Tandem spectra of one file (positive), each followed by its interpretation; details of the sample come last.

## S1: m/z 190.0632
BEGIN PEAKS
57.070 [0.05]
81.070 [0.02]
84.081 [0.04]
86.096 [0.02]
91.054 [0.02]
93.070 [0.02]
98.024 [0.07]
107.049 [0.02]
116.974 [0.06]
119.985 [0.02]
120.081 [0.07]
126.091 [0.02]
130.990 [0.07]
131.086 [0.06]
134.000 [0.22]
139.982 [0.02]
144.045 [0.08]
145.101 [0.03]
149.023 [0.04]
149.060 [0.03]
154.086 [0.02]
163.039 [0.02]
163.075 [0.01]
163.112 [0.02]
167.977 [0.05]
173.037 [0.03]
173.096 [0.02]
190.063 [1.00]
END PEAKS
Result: Likely formula C8H12ClNO2 ([M+H]+, ion C8H13ClNO2+). Retention 177 s.
Peak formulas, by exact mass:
m/z 57.070 C4H9+ (C4H4ClNO2 lost)
m/z 81.070 C6H9+ (C2H4ClNO2 lost)
m/z 84.081 C5H10N+ (C3H3ClO2 lost)
m/z 86.096 C5H12N+ (C3HClO2 lost)
m/z 91.054 C7H7+ (CH6ClNO2 lost)
m/z 93.070 C7H9+ (CH4ClNO2 lost)
m/z 98.024 C4H4NO2+ (C4H9Cl lost)
m/z 107.049 C7H7O+ (CH6ClNO lost)
m/z 116.974 C4H2ClO2+ (C4H11N lost)
m/z 119.985 C3H3ClNO2+ (C5H10 lost)
m/z 120.081 C8H10N+ (H3ClO2 lost)
m/z 126.091 C7H12NO+ (CHClO lost)
m/z 130.990 C5H4ClO2+ (C3H9N lost)
m/z 134.000 C4H5ClNO2+ (C4H8 lost)
m/z 154.086 C8H12NO2+ (HCl lost)
m/z 173.037 C8H10ClO2+ (NH3 lost)
m/z 190.063 C8H13ClNO2+ (precursor)

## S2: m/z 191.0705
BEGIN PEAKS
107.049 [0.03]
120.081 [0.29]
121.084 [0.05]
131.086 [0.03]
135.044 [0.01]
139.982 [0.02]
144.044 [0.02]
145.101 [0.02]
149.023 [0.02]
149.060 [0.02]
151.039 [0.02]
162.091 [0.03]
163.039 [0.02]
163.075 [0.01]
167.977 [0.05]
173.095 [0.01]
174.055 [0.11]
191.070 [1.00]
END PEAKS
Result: Fragments with one fitting formula: 131.086 C10H11+, 107.049 C7H7O+. No formula scored well. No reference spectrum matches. Retention 171 s.

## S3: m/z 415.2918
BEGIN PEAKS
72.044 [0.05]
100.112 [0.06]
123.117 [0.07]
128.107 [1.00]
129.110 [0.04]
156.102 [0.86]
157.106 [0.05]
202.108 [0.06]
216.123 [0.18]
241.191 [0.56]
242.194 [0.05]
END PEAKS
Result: Fragments with one fitting formula: 156.102 C8H14NO2+, 128.107 C7H14NO+, 123.117 C9H15+, 100.112 C6H14N+. Formula candidates: C20H39N4O5+, score 0.43. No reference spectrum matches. Retention 171 s.

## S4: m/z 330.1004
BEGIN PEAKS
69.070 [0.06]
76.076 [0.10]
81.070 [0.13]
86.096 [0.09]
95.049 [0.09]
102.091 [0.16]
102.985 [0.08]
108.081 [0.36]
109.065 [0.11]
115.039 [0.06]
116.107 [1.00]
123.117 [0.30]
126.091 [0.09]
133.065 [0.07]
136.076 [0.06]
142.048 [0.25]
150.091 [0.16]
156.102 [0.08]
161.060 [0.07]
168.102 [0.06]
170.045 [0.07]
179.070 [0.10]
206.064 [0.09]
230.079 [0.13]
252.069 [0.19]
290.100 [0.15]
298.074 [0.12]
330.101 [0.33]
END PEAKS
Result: Neutral losses: CH4O to 298.074. Formula candidates: C14H20NO6S+, score 0.69. If right, neutral C14H19NO6S, [M+H]+. If C14H20NO6S+: peaks explained: 298.074 C13H16NO5S+, 252.069 C12H14NO3S+, 206.064 C11H12NOS+, 179.070 C10H11O3+, 170.045 C7H8NO4+, 168.102 C9H14NO2+, 161.060 C10H9O2+, 156.102 C8H14NO2+, 150.091 C9H12NO+, 136.076 C8H10NO+, 133.065 C9H9O+, 126.091 C7H12NO+, 123.117 C9H15+, 116.107 C6H14NO+, 115.039 C5H7O3+, 109.065 C7H9O+, 108.081 C7H10N+, 102.985 C3H3O2S+, 102.091 C5H12NO+, 95.049 C6H7O+, 86.096 C5H12N+, 81.070 C6H9+, 76.076 C3H10NO+, 69.070 C5H9+. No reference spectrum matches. Retention 176 s.

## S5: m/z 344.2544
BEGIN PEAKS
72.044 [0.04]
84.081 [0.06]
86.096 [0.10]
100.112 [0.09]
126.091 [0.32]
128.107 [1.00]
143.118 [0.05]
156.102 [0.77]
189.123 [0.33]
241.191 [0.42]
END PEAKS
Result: Ion formula probably C17H34N3O4+. Retention 175 s.
Peak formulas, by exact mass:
m/z 72.044 C3H6NO+
m/z 84.081 C5H10N+
m/z 86.096 C5H12N+
m/z 100.112 C6H14N+
m/z 126.091 C7H12NO+
m/z 128.107 C7H14NO+
m/z 143.118 C7H15N2O+
m/z 156.102 C8H14NO2+ (C9H20N2O2 lost)
m/z 189.123 C8H17N2O3+ (C9H17NO lost)
m/z 241.191 C13H25N2O2+ (C4H9NO2 lost)

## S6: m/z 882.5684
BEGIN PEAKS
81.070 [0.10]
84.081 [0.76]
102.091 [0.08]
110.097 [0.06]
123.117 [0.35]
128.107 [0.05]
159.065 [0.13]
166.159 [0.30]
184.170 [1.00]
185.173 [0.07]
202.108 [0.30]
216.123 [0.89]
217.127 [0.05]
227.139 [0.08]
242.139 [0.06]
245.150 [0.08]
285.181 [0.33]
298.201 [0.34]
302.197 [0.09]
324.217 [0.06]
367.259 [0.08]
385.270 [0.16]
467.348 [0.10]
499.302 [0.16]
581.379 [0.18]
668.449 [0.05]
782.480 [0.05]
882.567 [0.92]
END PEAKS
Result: Fragments with one fitting formula: 166.159 C11H20N+, 159.065 C7H11O4+, 123.117 C9H15+, 110.097 C7H12N+, 102.091 C5H12NO+, 84.081 C5H10N+, 81.070 C6H9+. Often a marker: 84.081 (lysine or pipecolate immonium); isomers are possible. No formula scored well. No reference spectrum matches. Retention 179 s.

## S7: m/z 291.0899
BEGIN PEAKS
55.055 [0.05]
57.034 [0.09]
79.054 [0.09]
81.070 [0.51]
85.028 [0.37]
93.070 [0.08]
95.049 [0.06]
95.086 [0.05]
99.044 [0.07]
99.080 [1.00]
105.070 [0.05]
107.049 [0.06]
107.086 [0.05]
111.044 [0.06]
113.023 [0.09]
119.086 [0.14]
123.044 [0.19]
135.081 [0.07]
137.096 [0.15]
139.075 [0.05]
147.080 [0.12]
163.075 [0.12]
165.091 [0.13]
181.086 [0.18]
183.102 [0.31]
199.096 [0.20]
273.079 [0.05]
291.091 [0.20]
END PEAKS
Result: Likely formula C12H18O6S ([M+H]+, ion C12H19O6S+). This scan alone may not settle the call. Retention 170 s.
Peak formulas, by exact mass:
m/z 55.055 C4H7+
m/z 57.034 C3H5O+
m/z 79.054 C6H7+
m/z 81.070 C6H9+
m/z 85.028 C4H5O2+
m/z 93.070 C7H9+ (C5H10O6S lost)
m/z 95.049 C6H7O+ (C6H12O5S lost)
m/z 95.086 C7H11+ (C5H8O6S lost)
m/z 99.044 C5H7O2+ (C7H12O4S lost)
m/z 99.080 C6H11O+ (C6H8O5S lost)
m/z 105.070 C8H9+ (C4H10O6S lost)
m/z 107.049 C7H7O+ (C5H12O5S lost)
m/z 107.086 C8H11+ (C4H8O6S lost)
m/z 111.044 C6H7O2+ (C6H12O4S lost)
m/z 113.023 C5H5O3+ (C7H14O3S lost)
m/z 119.086 C9H11+ (C3H8O6S lost)
m/z 123.044 C7H7O2+ (C5H12O4S lost)
m/z 135.081 C9H11O+ (C3H8O5S lost)
m/z 137.096 C9H13O+ (C3H6O5S lost)
m/z 139.075 C8H11O2+ (C4H8O4S lost)
m/z 147.080 C10H11O+ (C2H8O5S lost)
m/z 163.075 C10H11O2+ (C2H8O4S lost)
m/z 165.091 C10H13O2+ (C2H6O4S lost)
m/z 181.086 C10H13O3+ (C2H6O3S lost)
m/z 183.102 C10H15O3+ (C2H4O3S lost)
m/z 199.096 C10H15O4+ (C2H4O2S lost)
m/z 273.079 C12H17O5S+ (H2O lost)
m/z 291.091 C12H19O6S+ (precursor)

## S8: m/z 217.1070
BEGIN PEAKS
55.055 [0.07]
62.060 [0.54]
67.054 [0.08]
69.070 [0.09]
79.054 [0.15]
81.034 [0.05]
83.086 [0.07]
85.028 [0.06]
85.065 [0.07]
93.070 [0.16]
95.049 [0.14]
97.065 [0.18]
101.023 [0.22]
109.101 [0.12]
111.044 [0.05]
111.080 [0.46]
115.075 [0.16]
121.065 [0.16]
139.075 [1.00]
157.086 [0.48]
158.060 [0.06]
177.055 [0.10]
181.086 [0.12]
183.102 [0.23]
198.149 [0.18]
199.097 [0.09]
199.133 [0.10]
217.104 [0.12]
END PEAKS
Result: Likely formula C10H16O5 ([M+H]+, ion C10H17O5+). Retention 172 s.
Peak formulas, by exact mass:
m/z 55.055 C4H7+ (C6H10O5 lost)
m/z 67.054 C5H7+ (C5H10O5 lost)
m/z 69.070 C5H9+ (C5H8O5 lost)
m/z 79.054 C6H7+ (C4H10O5 lost)
m/z 81.034 C5H5O+ (C5H12O4 lost)
m/z 83.086 C6H11+ (C4H6O5 lost)
m/z 85.028 C4H5O2+ (C6H12O3 lost)
m/z 85.065 C5H9O+ (C5H8O4 lost)
m/z 93.070 C7H9+ (C3H8O5 lost)
m/z 95.049 C6H7O+ (C4H10O4 lost)
m/z 97.065 C6H9O+ (C4H8O4 lost)
m/z 101.023 C4H5O3+ (C6H12O2 lost)
m/z 109.101 C8H13+ (C2H4O5 lost)
m/z 111.044 C6H7O2+ (C4H10O3 lost)
m/z 111.080 C7H11O+ (C3H6O4 lost)
m/z 115.075 C6H11O2+ (C4H6O3 lost)
m/z 121.065 C8H9O+ (C2H8O4 lost)
m/z 139.075 C8H11O2+ (C2H6O3 lost)
m/z 157.086 C8H13O3+ (C2H4O2 lost)
m/z 181.086 C10H13O3+ (2 H2O lost)
m/z 199.097 C10H15O4+ (H2O lost)

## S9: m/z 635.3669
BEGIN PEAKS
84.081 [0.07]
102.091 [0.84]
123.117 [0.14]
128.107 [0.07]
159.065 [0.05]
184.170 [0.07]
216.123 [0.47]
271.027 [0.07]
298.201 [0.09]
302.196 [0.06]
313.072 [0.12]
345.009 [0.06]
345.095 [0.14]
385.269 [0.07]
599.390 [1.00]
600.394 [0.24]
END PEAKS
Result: Neutral losses: HCl to 599.390. Fragments with one fitting formula: 128.107 C7H14NO+, 123.117 C9H15+, 102.091 C5H12NO+, 84.081 C5H10N+. No formula scored well. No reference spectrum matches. Retention 173 s.

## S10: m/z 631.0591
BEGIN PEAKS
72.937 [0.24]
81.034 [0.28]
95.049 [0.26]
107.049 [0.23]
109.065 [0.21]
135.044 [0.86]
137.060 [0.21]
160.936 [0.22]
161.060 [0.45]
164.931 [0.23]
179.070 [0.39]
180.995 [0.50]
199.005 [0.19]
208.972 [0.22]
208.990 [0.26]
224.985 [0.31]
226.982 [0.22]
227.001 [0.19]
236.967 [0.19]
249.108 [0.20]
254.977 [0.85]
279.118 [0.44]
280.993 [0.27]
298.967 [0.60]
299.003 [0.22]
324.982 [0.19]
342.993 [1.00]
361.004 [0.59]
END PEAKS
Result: Fragments with one fitting formula: 109.065 C7H9O+, 107.049 C7H7O+, 95.049 C6H7O+, 81.034 C5H5O+. No formula scored well. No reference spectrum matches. Retention 172 s.

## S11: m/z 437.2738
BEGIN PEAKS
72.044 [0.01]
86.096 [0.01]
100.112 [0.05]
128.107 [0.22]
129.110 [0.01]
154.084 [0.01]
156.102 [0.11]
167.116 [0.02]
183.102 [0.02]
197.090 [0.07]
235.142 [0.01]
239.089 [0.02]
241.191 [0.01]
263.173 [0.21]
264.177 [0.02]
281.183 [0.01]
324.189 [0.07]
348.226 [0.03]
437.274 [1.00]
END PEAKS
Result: Ion formula probably C20H38N4NaO5+. Retention 171 s.
Peak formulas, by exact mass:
m/z 72.044 C3H6NO+
m/z 86.096 C5H12N+
m/z 100.112 C6H14N+
m/z 128.107 C7H14NO+
m/z 154.084 C6H13NNaO2+
m/z 156.102 C8H14NO2+
m/z 167.116 C7H16N2NaO+
m/z 183.102 C10H15O3+
m/z 197.090 C7H14N2NaO3+
m/z 235.142 C11H20N2NaO2+
m/z 239.089 C10H16NaO5+ (C10H22N4 lost)
m/z 241.191 C13H25N2O2+ (C7H13N2NaO3 lost)
m/z 263.173 C13H24N2NaO2+ (C7H14N2O3 lost)
m/z 324.189 C14H27N3NaO4+ (C6H11NO lost)
m/z 348.226 C17H31N3NaO3+ (C3H7NO2 lost)
m/z 437.274 C20H38N4NaO5+ (precursor)

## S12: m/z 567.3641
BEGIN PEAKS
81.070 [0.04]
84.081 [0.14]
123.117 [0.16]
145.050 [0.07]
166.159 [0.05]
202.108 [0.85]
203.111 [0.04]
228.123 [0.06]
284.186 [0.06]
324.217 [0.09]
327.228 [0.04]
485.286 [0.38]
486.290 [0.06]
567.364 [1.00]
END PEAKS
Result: Likely formula C30H50N2O8 ([M+H]+, ion C30H51N2O8+). Retention 175 s.
Peak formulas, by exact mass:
m/z 81.070 C6H9+
m/z 84.081 C5H10N+
m/z 123.117 C9H15+
m/z 145.050 C6H9O4+
m/z 166.159 C11H20N+
m/z 202.108 C9H16NO4+
m/z 228.123 C11H18NO4+
m/z 284.186 C15H26NO4+
m/z 324.217 C18H30NO4+
m/z 327.228 C17H31N2O4+
m/z 485.286 C24H41N2O8+ (C6H10 lost)
m/z 567.364 C30H51N2O8+ (precursor)

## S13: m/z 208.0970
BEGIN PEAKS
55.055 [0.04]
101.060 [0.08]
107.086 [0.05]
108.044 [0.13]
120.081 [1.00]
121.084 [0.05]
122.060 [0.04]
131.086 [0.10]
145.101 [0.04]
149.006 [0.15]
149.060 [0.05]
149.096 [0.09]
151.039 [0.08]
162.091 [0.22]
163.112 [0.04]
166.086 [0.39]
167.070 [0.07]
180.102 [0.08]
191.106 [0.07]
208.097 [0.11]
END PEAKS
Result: Likely N-acetylphenylalanine, CC(=O)NC(Cc1ccccc1)C(=O)O (C11H13NO3, [M+H]+). Likely class: Carboxylic acids and derivatives. Retention 175 s.
Chance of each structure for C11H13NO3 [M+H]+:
N-acetylphenylalanine, CC(=O)NC(Cc1ccccc1)C(=O)O, p=80%
not listed, p=20%
Peak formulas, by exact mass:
m/z 55.055 C4H7+ (C7H7NO3 lost)
m/z 101.060 C5H9O2+ (C6H5NO lost)
m/z 107.086 C8H11+ (C3H3NO3 lost)
m/z 108.044 C6H6NO+ (C5H8O2 lost)
m/z 120.081 C8H10N+ phenylalanine immonium
m/z 122.060 C7H8NO+ (C4H6O2 lost)
m/z 131.086 C10H11+ (CH3NO3 lost)
m/z 149.060 C9H9O2+ (C2H5NO lost)
m/z 149.096 C10H13O+ (CHNO2 lost)
m/z 151.039 C8H7O3+ (C3H7N lost)
m/z 162.091 C10H12NO+ (CH2O2 lost)
m/z 166.086 C9H12NO2+ (C2H2O lost)
m/z 167.070 C9H11O3+ (C2H3N lost)
m/z 180.102 C10H14NO2+ (CO lost)
m/z 208.097 C11H14NO3+ (precursor)

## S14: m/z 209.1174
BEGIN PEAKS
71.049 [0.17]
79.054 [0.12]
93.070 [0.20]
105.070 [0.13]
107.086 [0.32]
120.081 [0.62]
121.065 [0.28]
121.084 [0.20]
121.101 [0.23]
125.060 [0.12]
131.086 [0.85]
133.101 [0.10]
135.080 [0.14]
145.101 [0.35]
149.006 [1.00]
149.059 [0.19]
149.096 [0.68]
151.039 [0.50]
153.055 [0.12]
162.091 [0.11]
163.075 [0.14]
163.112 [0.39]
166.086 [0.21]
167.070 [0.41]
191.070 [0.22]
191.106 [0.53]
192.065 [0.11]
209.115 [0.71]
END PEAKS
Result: Neutral losses: H2O to 191.106, C3H6 to 167.070, CH2O2 to 163.112, C2H4O2 to 149.096. Fragments with one fitting formula: 163.112 C11H15O+, 153.055 C8H9O3+, 149.096 C10H13O+, 145.101 C11H13+, 135.080 C9H11O+, 133.101 C10H13+, 131.086 C10H11+, 125.060 C7H9O2+, 121.101 C9H13+, 121.065 C8H9O+, 107.086 C8H11+, 105.070 C8H9+, 93.070 C7H9+, 79.054 C6H7+, 71.049 C4H7O+. No formula scored well. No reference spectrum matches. Retention 178 s.

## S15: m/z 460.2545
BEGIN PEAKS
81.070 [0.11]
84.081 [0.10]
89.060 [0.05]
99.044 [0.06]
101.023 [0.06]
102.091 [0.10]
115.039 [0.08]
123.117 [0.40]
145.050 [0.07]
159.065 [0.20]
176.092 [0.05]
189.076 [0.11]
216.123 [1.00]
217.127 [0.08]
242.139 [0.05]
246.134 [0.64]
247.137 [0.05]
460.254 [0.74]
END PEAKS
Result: Ion formula probably C22H38NO9+. Retention 173 s.
Peak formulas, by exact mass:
m/z 81.070 C6H9+
m/z 84.081 C5H10N+
m/z 89.060 C4H9O2+
m/z 99.044 C5H7O2+
m/z 101.023 C4H5O3+
m/z 102.091 C5H12NO+
m/z 115.039 C5H7O3+
m/z 123.117 C9H15+
m/z 145.050 C6H9O4+
m/z 159.065 C7H11O4+
m/z 176.092 C7H14NO4+
m/z 189.076 C8H13O5+
m/z 216.123 C10H18NO4+
m/z 242.139 C12H20NO4+
m/z 246.134 C11H20NO5+
m/z 460.254 C22H38NO9+ (precursor)

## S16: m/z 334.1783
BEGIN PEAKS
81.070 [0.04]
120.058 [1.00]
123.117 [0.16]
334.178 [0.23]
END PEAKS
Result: Likely formula C16H28ClNO4 ([M+H]+, ion C16H29ClNO4+). Retention 173 s.
Chance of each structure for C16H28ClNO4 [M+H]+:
CC1(C)CC(OC(=O)CCCC(=O)O)CC(C)(C)N1CCCl (in silico), p=14%
not listed, p=86%
Peak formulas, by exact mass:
m/z 81.070 C6H9+
m/z 120.058 C5H11ClN+
m/z 123.117 C9H15+
m/z 334.178 C16H29ClNO4+ (precursor)

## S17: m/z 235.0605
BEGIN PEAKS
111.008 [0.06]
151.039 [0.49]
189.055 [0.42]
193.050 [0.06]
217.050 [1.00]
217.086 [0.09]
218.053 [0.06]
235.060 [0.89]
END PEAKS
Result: Likely formula C12H10O5 ([M+H]+, ion C12H11O5+). Retention 177 s.
Chance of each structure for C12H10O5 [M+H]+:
6-(2,4-dihydroxy-6-methylphenyl)-4-hydroxypyran-2-one, Cc1cc(O)cc(O)c1-c1cc(O)cc(=O)o1, p=37%
3-acetyl-4,7-dihydroxy-5-methylchromen-2-one, CC(=O)c1c(O)c2c(C)cc(O)cc2oc1=O, p=12%
6-[(3,5-dihydroxyphenyl)methyl]-4-hydroxypyran-2-one, O=c1cc(O)cc(Cc2cc(O)cc(O)c2)o1, p=3%
not listed, p=48%
Peak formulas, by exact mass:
m/z 111.008 C5H3O3+ (C7H8O2 lost)
m/z 151.039 C8H7O3+ (C4H4O2 lost)
m/z 189.055 C11H9O3+ (CH2O2 lost)
m/z 193.050 C10H9O4+ (C2H2O lost)
m/z 217.050 C12H9O4+ (H2O lost)
m/z 235.060 C12H11O5+ (precursor)

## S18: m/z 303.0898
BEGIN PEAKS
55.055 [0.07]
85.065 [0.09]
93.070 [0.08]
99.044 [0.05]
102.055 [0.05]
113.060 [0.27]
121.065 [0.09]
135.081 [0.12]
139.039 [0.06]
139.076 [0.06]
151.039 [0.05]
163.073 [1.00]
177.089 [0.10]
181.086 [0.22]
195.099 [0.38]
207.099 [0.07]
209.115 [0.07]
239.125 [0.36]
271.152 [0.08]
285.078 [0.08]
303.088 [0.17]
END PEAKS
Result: Ion formula probably C13H19O6S+. Another ion of the same compound would help confirm this. Some main peaks are unassigned, so the spectrum may be mixed. Retention 176 s.

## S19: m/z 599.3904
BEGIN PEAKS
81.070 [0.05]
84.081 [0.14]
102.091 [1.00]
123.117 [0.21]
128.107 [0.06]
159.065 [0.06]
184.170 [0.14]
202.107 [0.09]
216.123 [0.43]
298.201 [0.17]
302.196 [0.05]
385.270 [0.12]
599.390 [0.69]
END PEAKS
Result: Formula candidates: C31H55N2O9+, score 0.56. If C31H55N2O9+: peaks explained: 385.270 C20H37N2O5+, 302.196 C15H28NO5+, 298.201 C16H28NO4+, 216.123 C10H18NO4+, 202.107 C9H16NO4+, 184.170 C11H22NO+, 159.065 C7H11O4+, 128.107 C7H14NO+, 123.117 C9H15+, 102.091 C5H12NO+, 84.081 C5H10N+, 81.070 C6H9+. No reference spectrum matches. Retention 174 s.

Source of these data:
Sample origin: Alternaria
Acquired on: Q Exactive
Method: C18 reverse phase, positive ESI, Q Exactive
Material: fungal culture extract
Time: 3 weeks
Extract: ethyl acetate
Study: Chemical and Genetic Fungal Diversity
